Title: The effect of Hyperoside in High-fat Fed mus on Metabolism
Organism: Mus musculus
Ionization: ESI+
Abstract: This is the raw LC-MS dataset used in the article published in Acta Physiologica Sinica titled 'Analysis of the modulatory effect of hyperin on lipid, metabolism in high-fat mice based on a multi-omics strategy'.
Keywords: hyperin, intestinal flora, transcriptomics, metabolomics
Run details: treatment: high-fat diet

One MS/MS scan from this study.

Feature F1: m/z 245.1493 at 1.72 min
60.0815 7 C3H10N+
70.0657 16 C4H8N+
84.0812 18 C5H10N+
86.0603 7 C4H8NO+
86.0968 5 C5H12N+
100.0760 10 C5H10NO+
113.0347 10 C4H5N2O2+
115.0866 5 C5H11N2O+
116.0707 8 C5H10NO2+
130.0861 15 C6H12NO2+
140.1069 6 C8H14NO+
158.0809 17 C7H12NO3+
186.1127 7 C9H16NO3+
199.1440 6 C10H19N2O2+
203.1505 7
204.0715 5
227.1008 5
245.1508 100 C11H21N2O4+ precursor
Identity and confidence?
Likely formula C11H20N2O4 ([M+H]+, ion C11H21N2O4+). Confidence 0.82.
